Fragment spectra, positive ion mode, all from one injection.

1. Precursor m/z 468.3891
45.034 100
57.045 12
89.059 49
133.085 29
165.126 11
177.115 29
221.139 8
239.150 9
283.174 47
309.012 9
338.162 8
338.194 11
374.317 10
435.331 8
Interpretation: Tentative composition C24H54NO7+. Estimated probability 0.51. Eluted at 21.8 min.
Annotated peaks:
- 45.034 = C2H5O+
- 165.126 = C11H17O+
- 239.150 = C10H23O6+
- 283.174 = C12H27O7+ loss of C12H27N

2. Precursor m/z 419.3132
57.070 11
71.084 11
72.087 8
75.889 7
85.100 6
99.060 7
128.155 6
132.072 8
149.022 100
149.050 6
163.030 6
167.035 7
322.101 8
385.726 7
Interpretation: Ion C26H43O4+, likely [M+H]+ of C26H42O4; structure open. This scan alone may not settle the call. Estimated probability 0.75. Eluted at 22.0 min.
Annotated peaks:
- 57.070 = C4H9+
- 149.022 = C8H5O3+
Structure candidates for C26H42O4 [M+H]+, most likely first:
- Diisononyl phthalate, CC(C)CCCCCCOC(=O)c1ccccc1C(=O)OCCCCCCC(C)C, p=17%
- Octyl decyl phthalate, CCCCCCCCCCOC(=O)c1ccccc1C(=O)OCCCCCCCC, p=4%
- bis(4,6-dimethylheptyl) benzene-1,2-dicarboxylate, CC(C)CC(C)CCCOC(=O)c1ccccc1C(=O)OCCCC(C)CC(C)C, p=4%
- CCCCC(C)CCCOC(=O)c1ccccc1C(=O)OCCCCCCC(C)C, p=3%
- something else, p=72%

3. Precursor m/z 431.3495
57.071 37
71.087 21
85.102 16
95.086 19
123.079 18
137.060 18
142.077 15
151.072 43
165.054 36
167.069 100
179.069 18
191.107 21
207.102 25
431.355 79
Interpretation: Low-mass fragments fit 137.060 C8H9O2+, 57.071 C4H9+. Eluted at 23.0 min.

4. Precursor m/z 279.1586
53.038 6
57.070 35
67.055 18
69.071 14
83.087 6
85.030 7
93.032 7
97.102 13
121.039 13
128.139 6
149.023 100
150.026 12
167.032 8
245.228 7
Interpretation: Ion C16H23O4+, likely [M+H]+ of C16H22O4; structure open. Estimated probability 0.84. Eluted at 20.3 min.
Annotated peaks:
- 53.038 = C4H5+
- 57.070 = C4H9+
- 67.055 = C5H7+
- 97.102 = C7H13+ loss of C9H10O4
- 149.023 = C8H5O3+ loss of C8H18O
Structure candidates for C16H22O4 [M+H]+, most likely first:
- O=C1CCC2(CC1)OOC1(O2)C2CC3CC(C2)CC1C3, p=9%
- Diisobutyl phthalate, CC(C)COC(=O)c1ccccc1C(=O)OCC(C)C, p=7%
- something else, p=84%

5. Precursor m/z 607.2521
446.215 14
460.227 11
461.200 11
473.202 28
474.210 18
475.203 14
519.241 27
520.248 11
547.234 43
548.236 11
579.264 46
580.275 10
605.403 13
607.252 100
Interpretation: Tentative composition C35H35N4O6+. This scan alone may not settle the call. Estimated probability 0.78. Eluted at 22.9 min.
Annotated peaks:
- 460.227 = C32H30NO2+ loss of C3H5N3O4
- 461.200 = C34H25N2+ loss of CH10N2O6
- 519.241 = C34H33NO4+•
- 520.248 = C34H34NO4+ loss of CHN3O2
- 547.234 = C33H31N4O4+ loss of C2H4O2
- 607.252 = C35H35N4O6+ precursor

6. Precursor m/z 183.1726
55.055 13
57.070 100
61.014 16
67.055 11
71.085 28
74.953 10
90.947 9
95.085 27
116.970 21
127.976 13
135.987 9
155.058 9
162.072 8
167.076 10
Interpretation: Tentative composition C12H23O+. Estimated probability 0.76. Eluted at 20.4 min.
Annotated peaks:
- 57.070 = C4H9+ loss of C8H14O
- 67.055 = C5H7+ loss of C7H16O
- 71.085 = C5H11+ loss of C7H12O
- 95.085 = C7H11+ loss of C5H12O
Structure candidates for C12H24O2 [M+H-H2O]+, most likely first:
- Dodecanoic acid, CCCCCCCCCCCC(=O)O, p=13%
- something else, p=87%

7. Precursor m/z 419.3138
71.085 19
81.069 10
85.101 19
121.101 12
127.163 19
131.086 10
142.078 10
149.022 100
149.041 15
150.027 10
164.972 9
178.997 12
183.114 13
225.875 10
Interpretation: Ion C26H43O4+, likely [M+H]+ of C26H42O4; structure open. Estimated probability 0.87. Eluted at 22.6 min.
Annotated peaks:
- 71.085 = C5H11+
- 81.069 = C6H9+
- 85.101 = C6H13+
- 121.101 = C9H13+
- 131.086 = C10H11+
- 149.022 = C8H5O3+

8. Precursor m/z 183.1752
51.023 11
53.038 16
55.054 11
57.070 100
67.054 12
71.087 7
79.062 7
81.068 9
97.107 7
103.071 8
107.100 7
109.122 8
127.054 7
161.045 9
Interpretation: Low-mass fragments fit 67.054 C5H7+, 57.070 C4H9+, 55.054 C4H7+, 53.038 C4H5+. Eluted at 20.4 min.

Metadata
Species: Nepenthes x ventrata
MS platform: Bruker Daltonics maXis series
Run details: time: 72 h; method: concentrated injection, positive mode; treatment: fed Drosophila melanogaster; material: pitcher tissue; extract: polar (methanol buffer)
Project: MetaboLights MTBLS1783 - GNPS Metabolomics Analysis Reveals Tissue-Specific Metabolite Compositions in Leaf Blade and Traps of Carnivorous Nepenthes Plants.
